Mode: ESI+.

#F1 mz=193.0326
- ++++ (> 50 %): 68.9972 [C3HO2+],111.0061 [C5H3O3+]
- +++ (20–50 %): 87.0069 [C3H3O3+],129.0160 [C5H5O4+],139.0003
- ++ (5–20 %): 112.0093
- + (≤ 5 %): 70.0007,115.0012 [C4H3O4+]
Best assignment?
Likely Citric acid, O=C(O)CC(O)(CC(=O)O)C(=O)O (C6H8O7, [M+H]+). Confidence 0.87. Retention 19 s.
Ranked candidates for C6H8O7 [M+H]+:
- Citric acid, O=C(O)CC(O)(CC(=O)O)C(=O)O 0.87
- not listed 0.13

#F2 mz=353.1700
- ++++ (> 50 %): 160.0738 [C10H10NO+]
- +++ (20–50 %): 148.0738 [C9H10NO+]
- ++ (5–20 %): 161.0768,310.1259 [C15H20NO6+],322.1266 [C16H20NO6+]
- + (≤ 5 %): 149.0772,191.1161,353.1702 [C17H25N2O6+ (precursor)]
What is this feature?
[M+H]+ of C17H24N2O6; a weak lead is CNCCc1c[nH]c2ccc(OC3OC(CO)C(O)C(O)C3O)cc12 or something close to it. Confidence 0.64. Retention 22 s.
Ranked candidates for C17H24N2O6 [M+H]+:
- CNCCc1c[nH]c2ccc(OC3OC(CO)C(O)C(O)C3O)cc12 0.64
- CNCCc1c[nH]c2cc(OC3OC(CO)C(O)C(O)C3O)ccc12 (in silico) 0.03
- not listed 0.33

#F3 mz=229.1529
- ++++ (> 50 %): 142.0843 [C7H12NO2+],229.1528 [C11H21N2O3+ (precursor)]
- ++ (5–20 %): 70.0648 [C4H8N+],96.0801 [C6H10N+],114.0527 [C5H8NO2+]
- + (≤ 5 %): 114.0905 [C6H12NO+],116.0696,124.0731,143.0876,170.0798
What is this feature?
Best ion formula, uncertain: C11H21N2O3+. A better scan would help confirm this. Confidence 0.69. Retention 23 s.
Ranked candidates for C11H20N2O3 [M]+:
- Tmap, CC(C(=O)N1CCCC1C(=O)[O-])[N+](C)(C)C 0.43
- not listed 0.57

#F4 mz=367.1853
- ++++ (> 50 %): 160.0737 [C10H10NO+]
- +++ (20–50 %): 322.1280 [C16H20NO6+]
- ++ (5–20 %): 161.0787,203.0513 [C8H11O6+],365.1044,367.1853 [C18H27N2O6+ (precursor)]
- + (≤ 5 %): 134.0578,185.0405,205.1319,323.1303
Identity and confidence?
[M+H]+ of C18H26N2O6; a weak lead is CN(C)CCc1c[nH]c2ccc(OC3OC(CO)C(O)C(O)C3O)cc12 or something close to it. Confidence 0.52. Retention 24 s.
Ranked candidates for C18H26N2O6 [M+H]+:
- CN(C)CCc1c[nH]c2ccc(OC3OC(CO)C(O)C(O)C3O)cc12 0.52
- CN(C)CCc1c[nH]c2cc(OC3OC(CO)C(O)C(O)C3O)ccc12 0.18
- not listed 0.30

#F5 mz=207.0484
- ++++ (> 50 %): 101.0220 [C4H5O3+],111.0064 [C5H3O3+],139.0011,143.0319 [C6H7O4+]
- +++ (20–50 %): 68.9973 [C3HO2+],119.0317 [C4H7O4+],129.0171 [C5H5O4+]
- ++ (5–20 %): 87.0060 [C3H3O3+],112.0076,125.0229 [C6H5O3+]
- + (≤ 5 %): 83.0112,114.9989,140.0048,153.0144,157.0097
Best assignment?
[M+H]+ of C7H10O7; best candidate, uncertain: 2-hydroxy-2-(2-methoxy-2-oxoethyl)butanedioic acid, COC(=O)CC(O)(CC(=O)O)C(=O)O. Confidence 0.56. Retention 27 s.
Ranked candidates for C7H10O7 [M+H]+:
- 2-hydroxy-2-(2-methoxy-2-oxoethyl)butanedioic acid, COC(=O)CC(O)(CC(=O)O)C(=O)O 0.56
- not listed 0.44

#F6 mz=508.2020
- ++++ (> 50 %): 120.0792 [C8H10N+],166.0844 [C9H12NO2+]
- ++ (5–20 %): 121.0828,149.0585 [C9H9O2+],167.0883
- + (≤ 5 %): 131.0465
What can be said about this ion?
Best ion formula, uncertain: C21H34NO13+. Another ion of the same compound would help confirm this. Confidence 0.63. Retention 31 s.

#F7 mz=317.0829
- ++++ (> 50 %): 153.0532 [C8H9O3+]
- +++ (20–50 %): 195.0631 [C10H11O4+]
- ++ (5–20 %): 125.0572,154.0567,156.0621
- + (≤ 5 %): 110.0225,119.0494 [C8H7O+],138.0528,151.0745
What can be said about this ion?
Likely formula C11H18O9 ([M+Na]+, ion C11H18NaO9+). Another ion of the same compound would help confirm this. Confidence 0.84. Retention 36 s.

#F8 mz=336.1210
- ++++ (> 50 %): 76.0209 [C2H6NS+],84.0434 [C4H6NO+],104.0693 [C4H10NO2+],116.0145 [C4H6NOS+],130.0476 [C5H8NO3+],142.0308 [C6H8NOS+],144.0089 [C5H6NO2S+],190.0514 [C7H12NO3S+]
- +++ (20–50 %): 170.0237,187.0523 [C7H11N2O2S+],207.0787 [C7H15N2O3S+],233.0567 [C8H13N2O4S+]
- ++ (5–20 %): 58.9970,86.9877,88.0201 [C3H6NS+],102.0530 [C4H8NO2+],117.0176,141.0455 [C6H9N2S+],143.0316,161.0359 [C5H9N2O2S+],215.0485,273.0859 [C11H17N2O4S+]
Identity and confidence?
Likely Glutathione ethyl ester, CCOC(=O)CNC(=O)C(CS)NC(=O)CCC(N)C(=O)O or a close isomer (C12H21N3O6S, [M+H]+). Confidence 0.78. Retention 41 s.
Ranked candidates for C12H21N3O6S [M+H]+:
- Glutathione ethyl ester, CCOC(=O)CNC(=O)C(CS)NC(=O)CCC(N)C(=O)O 0.78
- not listed 0.22

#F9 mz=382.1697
- ++++ (> 50 %): 220.1160 [C9H18NO5+]
- +++ (20–50 %): 184.0939 [C9H14NO3+],202.1062 [C9H16NO4+]
- ++ (5–20 %): 90.0538 [C3H8NO2+],98.0235 [C4H4NO2+],116.0330 [C4H6NO3+],124.0729 [C7H10NO+],142.0856 [C7H12NO2+],221.1199
- + (≤ 5 %): 85.0633,103.0735 [C5H11O2+],113.0581,160.0951,185.0990,203.1070
Which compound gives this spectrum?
[M+H]+ of C15H27NO10; a weak lead is CC(C)(COC1OC(CO)C(O)C(O)C1O)C(O)C(=O)NCCC(=O)O or something close to it. Confidence 0.68. Retention 43 s.
Ranked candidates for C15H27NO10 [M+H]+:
- CC(C)(COC1OC(CO)C(O)C(O)C1O)C(O)C(=O)NCCC(=O)O 0.23
- not listed 0.77

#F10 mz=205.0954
- ++++ (> 50 %): 118.0634 [C8H8N+ (piece *c1c[nH]c2ccccc12)],143.0707,146.0580 [C9H8NO+]
- +++ (20–50 %): 130.0630 [C9H8N+ indolylmethyl (quinolinium)],132.0787 [C9H10N+ (piece *Cc1c[nH]c2ccccc12)],142.0631 [C10H8N+],144.0781 [C10H10N+]
- ++ (5–20 %): 91.0528 [C7H7+],115.0524 [C9H7+],117.0571,119.0672,145.0816,147.0613,159.0900 [C10H11N2+ tryptophan immonium],170.0582 [C11H8NO+],188.0683 [C11H10NO2+]
- + (≤ 5 %): 116.0574,131.0683,155.0586,160.0753,171.0622
Identity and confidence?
Likely Tryptophan, NC(Cc1c[nH]c2ccccc12)C(=O)O (C11H12N2O2, [M+H]+). Confidence 0.72. Retention 56 s.
Ranked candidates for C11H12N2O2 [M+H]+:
- Tryptophan, NC(Cc1c[nH]c2ccccc12)C(=O)O 0.72
- not listed 0.28

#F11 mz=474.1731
- ++++ (> 50 %): 345.1281 [C15H17N6O4+]
- +++ (20–50 %): 327.1184
- ++ (5–20 %): 132.0403,259.1164,284.1107,302.1245,328.1216,346.1311,347.1383
- + (≤ 5 %): 285.1107,329.1184,472.2542,474.1668 [C20H24N7O7+ (precursor)]
Annotation?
Likely Folinic acid, Nc1nc(=O)c2c([nH]1)NCC(CNc1ccc(C(=O)NC(CCC(=O)O)C(=O)O)cc1)N2C=O (C20H23N7O7, [M+H]+). Confidence 0.75. Retention 61 s.
Ranked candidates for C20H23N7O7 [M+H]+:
- Folinic acid, Nc1nc(=O)c2c([nH]1)NCC(CNc1ccc(C(=O)NC(CCC(=O)O)C(=O)O)cc1)N2C=O 0.75
- CN1C(=O)c2nc(N)nc(=O)n2CC1CNc1ccc(C(=O)NC(CCC(=O)O)C(=O)O)cc1 0.05
- 10-Formyltetrahydrofolate, Nc1nc2c(c(=O)[nH]1)NC(CN(C=O)c1ccc(C(=O)NC(CCC(=O)O)C(=O)O)cc1)CN2 0.03
- not listed 0.17

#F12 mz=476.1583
- ++++ (> 50 %): 161.0578 [C10H9O2+]
- +++ (20–50 %): 133.0629 [C9H9O+],193.0840 [C11H13O3+]
- ++ (5–20 %): 105.0680 [C8H9+],162.0618,194.0873
- + (≤ 5 %): 115.0526
What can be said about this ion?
Best ion formula, uncertain: C20H30NO10S+. Confidence 0.69. Retention 100 s.

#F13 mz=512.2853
- ++++ (> 50 %): 512.2849 [C26H42NO9+ (precursor)]
- +++ (20–50 %): 350.2322 [C20H32NO4+]
- ++ (5–20 %): 351.2354
- + (≤ 5 %): 177.0543,232.1340,247.1546,248.1615,274.1758 [C17H24NO2+],314.2055,332.2212 [C20H30NO3+],333.2233,349.2178,494.2745 [C26H40NO8+],510.2662
What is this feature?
Likely formula C26H41NO9 ([M+H]+, ion C26H42NO9+). Confidence 0.80. Retention 104 s.

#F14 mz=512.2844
- ++++ (> 50 %): 512.2852 [C26H42NO9+ (precursor)]
- +++ (20–50 %): 350.2312 [C20H32NO4+]
- + (≤ 5 %): 127.0353,193.0525,247.1523 [C12H23O5+],274.1750,314.2078,332.2210 [C20H30NO3+],333.2263,351.2378,352.2335,494.2724 [C26H40NO8+],495.2854
Which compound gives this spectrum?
Likely formula C26H41NO9 ([M+H]+, ion C26H42NO9+). Confidence 0.80. Retention 139 s.

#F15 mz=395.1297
- ++++ (> 50 %): 232.0693,395.1297 [C17H24NaO9+ (precursor)]
- +++ (20–50 %): 233.0756
- ++ (5–20 %): 133.0626,161.0595 [C10H9O2+],162.0602,185.0398 [C6H10NaO5+],217.0495 [C12H9O4+],219.0128 [C7H7O8+],234.0859,237.0252,364.1095
- + (≤ 5 %): 127.0386,128.9845,177.0552,288.0462
Which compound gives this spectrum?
[M+Na]+ of C17H24O9; a weak lead is Syringin, COc1cc(C=CCO)cc(OC)c1OC1OC(CO)C(O)C(O)C1O or something close to it. Confidence 0.68. Retention 155 s.
Ranked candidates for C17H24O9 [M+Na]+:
- Syringin, COc1cc(C=CCO)cc(OC)c1OC1OC(CO)C(O)C(O)C1O 0.68
- not listed 0.32

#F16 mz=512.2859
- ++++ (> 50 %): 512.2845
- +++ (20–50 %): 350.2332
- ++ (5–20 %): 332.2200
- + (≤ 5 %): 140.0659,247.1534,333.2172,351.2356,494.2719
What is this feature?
Best ion formula, uncertain: C26H42NO9+. A better scan would help confirm this. Retention 170 s.

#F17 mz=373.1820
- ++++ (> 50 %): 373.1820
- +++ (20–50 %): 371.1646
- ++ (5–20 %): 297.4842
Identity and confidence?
Ion formula C16H30NaO8+; adduct and structure open. Another ion of the same compound would help confirm this. Retention 178 s.

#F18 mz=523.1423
- ++++ (> 50 %): 523.1418 [C22H28NaO13+ (precursor)]
- ++ (5–20 %): 215.0308,331.0982,521.1849
- + (≤ 5 %): 193.0487 [C10H9O4+],216.0342,233.0334,257.0960,332.1022,359.1305,377.0799 [C16H18NaO9+]
Identity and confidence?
[M+Na]+ of C22H28O13; a weak lead is COc1cc2ccc(=O)oc2cc1OC1OC(COC2OC(C)C(O)C(O)C2O)C(O)C(O)C1O or something close to it. Confidence 0.67. Retention 181 s.

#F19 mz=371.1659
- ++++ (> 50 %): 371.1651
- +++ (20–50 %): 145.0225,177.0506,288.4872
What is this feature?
Best ion formula, uncertain: C16H28NaO8+. A better scan would help confirm this. Confidence 0.69. Retention 182 s.

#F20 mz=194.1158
- ++++ (> 50 %): 120.0787 [C8H10N+]
- +++ (20–50 %): 103.0522 [C8H7+]
- ++ (5–20 %): 107.0492 [C7H7O+],121.0821,135.0437 [C8H7O2+]
- + (≤ 5 %): 105.0685 [C8H9+]
What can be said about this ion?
[M+H]+ of C11H15NO2; best candidate, uncertain: Ethyl L-phenylalanate, CCOC(=O)C(N)Cc1ccccc1. Class: Carboxylic acids and derivatives. Confidence 0.63. Retention 188 s.
Ranked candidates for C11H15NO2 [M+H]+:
- Ethyl L-phenylalanate, CCOC(=O)C(N)Cc1ccccc1 0.63
- not listed 0.37

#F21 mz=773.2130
- ++++ (> 50 %): 303.0475 [C15H11O7+]
- +++ (20–50 %): 207.1366 [C13H19O2+],465.1028
- ++ (5–20 %): 135.1139 [C10H15+],208.1411,304.0533,305.0583,409.1827 [C21H29O8+],466.1034
- + (≤ 5 %): 145.0450,149.0857,225.1465 [C13H21O3+],371.1684 [C18H27O8+],387.2022
What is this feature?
[M+H]+ of C33H40O21; a weak lead is CC1OC(OCC2OC(Oc3cc(O)c4c(=O)c(OC5OC(CO)C(O)C(O)C5O)c(-c5ccc(O)c(O)c5)oc4c3)C(O)C(O)C2O)C(O)C(O)C1O or something close to it. Class: Flavonoids. Confidence 0.53. Retention 188 s.

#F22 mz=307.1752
- ++++ (> 50 %): 177.0527 [C10H9O3+]
- +++ (20–50 %): 145.0265 [C9H5O2+]
- ++ (5–20 %): 117.0316 [C8H5O+],149.0578 [C9H9O2+],178.0561,307.1754 [C15H23N4O3+ (precursor)]
- + (≤ 5 %): 114.1008,146.0299,248.1259
What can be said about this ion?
[M+H]+ of C15H22N4O3; best candidate, uncertain: Feruloyl agmatine, COc1cc(C=CC(=O)NCCCCNC(=N)N)ccc1O. Class: Cinnamic acids and derivatives. Confidence 0.63. Retention 189 s.
Ranked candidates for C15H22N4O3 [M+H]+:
- Feruloyl agmatine, COc1cc(C=CC(=O)NCCCCNC(=N)N)ccc1O 0.63
- not listed 0.37

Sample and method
Source given for the study: food metagenome
MS platform: maXis
Study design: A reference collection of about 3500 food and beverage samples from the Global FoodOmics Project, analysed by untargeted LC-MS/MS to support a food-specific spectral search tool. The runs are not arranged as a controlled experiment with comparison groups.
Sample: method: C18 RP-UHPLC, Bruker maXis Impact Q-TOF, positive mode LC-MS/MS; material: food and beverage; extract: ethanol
Dataset: Global Foodomics dataset 3500
